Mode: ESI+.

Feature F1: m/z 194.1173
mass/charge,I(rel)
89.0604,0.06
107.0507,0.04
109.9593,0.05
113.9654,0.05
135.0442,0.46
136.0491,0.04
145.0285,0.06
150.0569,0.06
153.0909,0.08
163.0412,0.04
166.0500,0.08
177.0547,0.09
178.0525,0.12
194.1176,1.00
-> Neutral losses: C3H9N to 135.0442. Ion formula C11H16NO2+; adduct and structure open. A better scan would help confirm this. Estimated probability 0.94. Retention time: 2.9 min.

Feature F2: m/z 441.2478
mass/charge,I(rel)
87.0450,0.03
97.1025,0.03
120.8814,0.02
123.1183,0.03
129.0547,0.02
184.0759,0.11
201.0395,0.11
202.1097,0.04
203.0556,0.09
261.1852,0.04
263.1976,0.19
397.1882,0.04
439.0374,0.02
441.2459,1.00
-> Neutral losses: C6H12O6 to 261.1852. Low-mass fragments fit 129.0547 C6H9O3+. Retention time: 2.9 min.

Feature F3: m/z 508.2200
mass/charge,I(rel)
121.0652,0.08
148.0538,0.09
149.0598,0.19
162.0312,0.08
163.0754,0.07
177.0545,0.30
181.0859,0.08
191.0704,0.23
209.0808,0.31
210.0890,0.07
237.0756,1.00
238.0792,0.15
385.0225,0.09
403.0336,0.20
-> C25H34NO10+; most likely C25H30O10 as [M+NH4]+. No structure assigned. Estimated probability 0.80. Retention time: 2.9 min.

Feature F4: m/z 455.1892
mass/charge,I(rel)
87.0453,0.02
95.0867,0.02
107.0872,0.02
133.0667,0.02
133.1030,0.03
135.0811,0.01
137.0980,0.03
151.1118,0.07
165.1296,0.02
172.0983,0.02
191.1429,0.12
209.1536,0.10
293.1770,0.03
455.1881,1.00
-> [M+Na]+ of C20H32O10; best candidate, uncertain: 1,4,7,14,17,20-hexaoxacyclohexacosane-8,13,21,26-tetrone, O=C1CCCCC(=O)OCCOCCOC(=O)CCCCC(=O)OCCOCCO1. Another ion of the same compound would help confirm this. Estimated probability 0.62. Retention time: 2.9 min.

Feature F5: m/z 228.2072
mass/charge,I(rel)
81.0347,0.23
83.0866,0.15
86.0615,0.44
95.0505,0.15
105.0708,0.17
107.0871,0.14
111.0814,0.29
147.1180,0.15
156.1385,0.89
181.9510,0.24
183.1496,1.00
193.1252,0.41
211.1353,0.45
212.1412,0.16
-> Neutral losses: C2H7N to 183.1496. Tentative composition C12H26N3O+. A better scan would help confirm this. Retention time: 2.9 min.

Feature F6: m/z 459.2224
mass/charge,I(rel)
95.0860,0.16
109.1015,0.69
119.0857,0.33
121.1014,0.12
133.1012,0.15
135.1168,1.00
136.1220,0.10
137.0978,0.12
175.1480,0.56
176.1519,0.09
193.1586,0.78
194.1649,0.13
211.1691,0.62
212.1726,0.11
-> Neutral losses: C12H20O10 to 135.1168. Tentatively CC1=CC(=O)CC(C)(C)C1CCC(C)OC1OC(COC(=O)CC(=O)O)C(O)C(O)C1O or a related isomer (C22H34O10, [M+H]+). Estimated probability 0.69. Retention time: 3.0 min.
Structure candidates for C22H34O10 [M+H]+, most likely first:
69% CC1=CC(=O)CC(C)(C)C1CCC(C)OC1OC(COC(=O)CC(=O)O)C(O)C(O)C1O
31% none of these

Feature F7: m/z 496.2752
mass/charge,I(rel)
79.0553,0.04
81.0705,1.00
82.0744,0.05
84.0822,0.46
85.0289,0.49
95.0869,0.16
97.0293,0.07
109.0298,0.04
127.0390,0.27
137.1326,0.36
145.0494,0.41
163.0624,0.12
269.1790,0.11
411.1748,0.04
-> Tentatively Jasminoside N, CC(C)=CCCC(C)=CCOC1OC(COC2OC(CO)C(O)C(O)C2O)C(O)C(O)C1O or a related isomer (C22H38O11, [M+NH4]+). Estimated probability 0.51. Retention time: 3.0 min.
Structure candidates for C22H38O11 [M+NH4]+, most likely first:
12% Jasminoside N, CC(C)=CCCC(C)=CCOC1OC(COC2OC(CO)C(O)C(O)C2O)C(O)C(O)C1O
9% C=CC(C)(CCC=C(C)C)OC1OC(CO)C(OC2OC(CO)C(O)C(O)C2O)C(O)C1O
6% CC(C)=CCCC(C)=CCOC1OC(CO)C(OC2OC(CO)C(O)C(O)C2O)C(O)C1O
3% C=CC(C)(CCC=C(C)C)OC1OC(COC2OC(CO)C(O)C(O)C2O)C(O)C(O)C1O (in silico)
70% none of these

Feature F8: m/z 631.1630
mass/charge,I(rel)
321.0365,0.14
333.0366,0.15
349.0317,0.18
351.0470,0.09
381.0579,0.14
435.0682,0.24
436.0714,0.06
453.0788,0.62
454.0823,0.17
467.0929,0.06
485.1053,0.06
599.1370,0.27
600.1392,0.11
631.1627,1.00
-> Neutral losses: CH4O to 599.1370. Tentatively COc1cc2oc(-c3ccc(O)c(O)c3)cc(=O)c2c(O)c1C1OC(CO)C(O)C(O)C1OC1OC(C)C(O)C(O)C1O or a related isomer (C28H32O15, [M+Na]+). Estimated probability 0.50. Retention time: 3.0 min.

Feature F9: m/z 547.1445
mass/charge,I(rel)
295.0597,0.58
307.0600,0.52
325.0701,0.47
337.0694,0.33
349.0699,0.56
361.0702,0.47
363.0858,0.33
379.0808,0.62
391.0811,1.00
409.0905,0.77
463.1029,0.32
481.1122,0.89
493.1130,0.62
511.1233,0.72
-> Neutral losses: 2 H2O to 511.1233, 3 H2O to 493.1130. Ion formula C26H27O13+; adduct and structure open. Estimated probability 1.00. Retention time: 3.1 min.

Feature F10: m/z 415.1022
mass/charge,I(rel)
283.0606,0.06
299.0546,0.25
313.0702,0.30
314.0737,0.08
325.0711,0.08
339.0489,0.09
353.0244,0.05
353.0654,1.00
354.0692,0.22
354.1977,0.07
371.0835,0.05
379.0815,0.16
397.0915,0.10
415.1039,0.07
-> Neutral losses: 2 H2O to 379.0815. C21H19O9+; most likely C21H18O9 as [M+H]+. No structure assigned. Estimated probability 0.86. Retention time: 3.1 min.
Structure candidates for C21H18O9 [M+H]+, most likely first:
10% CC1OC(c2c(O)cc(O)c3c(=O)cc(-c4ccc(O)c(O)c4)oc23)CC(=O)C1O
90% none of these

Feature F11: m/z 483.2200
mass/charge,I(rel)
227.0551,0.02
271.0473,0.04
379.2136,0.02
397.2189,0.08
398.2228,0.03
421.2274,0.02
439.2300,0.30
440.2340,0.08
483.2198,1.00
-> Neutral losses: CO2 to 439.2300. C22H36NaO10+; most likely C22H36O10 as [M+Na]+. No structure assigned. Estimated probability 0.85. Retention time: 3.1 min.

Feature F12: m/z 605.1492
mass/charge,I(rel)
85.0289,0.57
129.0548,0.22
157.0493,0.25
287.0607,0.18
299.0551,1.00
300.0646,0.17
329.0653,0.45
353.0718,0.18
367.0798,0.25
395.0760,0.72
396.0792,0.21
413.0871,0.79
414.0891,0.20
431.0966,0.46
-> C28H29O15+; most likely C28H28O15 as [M+H]+. No structure assigned. Estimated probability 0.78. Retention time: 3.1 min.

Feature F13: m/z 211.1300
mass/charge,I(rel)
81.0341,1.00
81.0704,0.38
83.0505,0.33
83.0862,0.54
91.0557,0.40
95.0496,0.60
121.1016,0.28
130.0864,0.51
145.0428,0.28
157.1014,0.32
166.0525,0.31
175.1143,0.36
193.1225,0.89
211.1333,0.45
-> Ion formula C12H19O3+; adduct and structure open. Retention time: 3.1 min.

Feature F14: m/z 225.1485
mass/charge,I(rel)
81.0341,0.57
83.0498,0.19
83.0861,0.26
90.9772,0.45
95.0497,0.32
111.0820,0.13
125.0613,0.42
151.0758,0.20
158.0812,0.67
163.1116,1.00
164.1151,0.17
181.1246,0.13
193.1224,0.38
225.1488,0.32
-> Neutral losses: CH4O to 193.1224. C13H21O3+; most likely C13H20O3 as [M+H]+. No structure assigned. Retention time: 3.1 min.

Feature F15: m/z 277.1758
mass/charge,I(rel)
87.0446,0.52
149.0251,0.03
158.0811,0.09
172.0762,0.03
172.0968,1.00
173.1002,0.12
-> Tentative composition C12H25N2O5+. Estimated probability 0.90. Retention time: 3.1 min.

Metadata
Organism or sample type: Zea mays
Acquired on: Q-Exactive
Study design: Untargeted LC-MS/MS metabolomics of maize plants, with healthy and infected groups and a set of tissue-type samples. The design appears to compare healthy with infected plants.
Health: healthy
Method: Q-Exactive LC-MS/MS
Dataset: 3D-Maize I
